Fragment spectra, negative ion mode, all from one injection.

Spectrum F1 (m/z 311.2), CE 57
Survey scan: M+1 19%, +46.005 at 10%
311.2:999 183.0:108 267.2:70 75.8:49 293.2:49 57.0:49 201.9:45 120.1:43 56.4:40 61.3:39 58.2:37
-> Tentative composition C18H31O4-. This scan alone may not settle the call. Retention time: 25 s.

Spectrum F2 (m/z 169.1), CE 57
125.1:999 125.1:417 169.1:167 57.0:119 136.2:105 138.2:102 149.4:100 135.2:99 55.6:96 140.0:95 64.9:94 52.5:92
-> The ion is C9H13O3-. This ion alone may not settle the call. The spectrum may be mixed. Retention time: 29 s.

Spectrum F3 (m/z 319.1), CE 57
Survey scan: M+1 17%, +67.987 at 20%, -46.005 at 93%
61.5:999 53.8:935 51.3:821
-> Tentative composition C14H23O8-. This ion alone may not settle the call. Retention time: 33 s.

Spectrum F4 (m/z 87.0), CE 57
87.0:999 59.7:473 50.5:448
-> The ion is C4H7O2-. May be an in-source fragment. The spectrum may be mixed. Retention time: 47 s.

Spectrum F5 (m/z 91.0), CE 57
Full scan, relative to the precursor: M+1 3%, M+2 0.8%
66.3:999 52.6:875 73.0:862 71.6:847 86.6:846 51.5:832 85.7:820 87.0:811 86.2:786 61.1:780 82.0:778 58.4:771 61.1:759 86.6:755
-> Likely inorganic or metal-containing ion. This scan alone may not settle the call. Retention time: 135 s.

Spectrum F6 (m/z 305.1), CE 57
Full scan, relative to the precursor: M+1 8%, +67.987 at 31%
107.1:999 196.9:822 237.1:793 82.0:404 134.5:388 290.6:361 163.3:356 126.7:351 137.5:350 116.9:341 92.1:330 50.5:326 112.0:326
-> Tentative composition C11H14N4NaO5-. This ion alone may not settle the call. Retention time: 168 s.

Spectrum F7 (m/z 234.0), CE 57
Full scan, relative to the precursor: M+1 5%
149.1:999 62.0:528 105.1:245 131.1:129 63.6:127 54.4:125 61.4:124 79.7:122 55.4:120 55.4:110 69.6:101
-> Tentative composition C8H10NO7-. The selected precursor is its M+2 isotope peak. Retention time: 169 s.

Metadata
MS platform: Thermo Q Exactive HF hybrid Orbitrap
Run type: blank
Title: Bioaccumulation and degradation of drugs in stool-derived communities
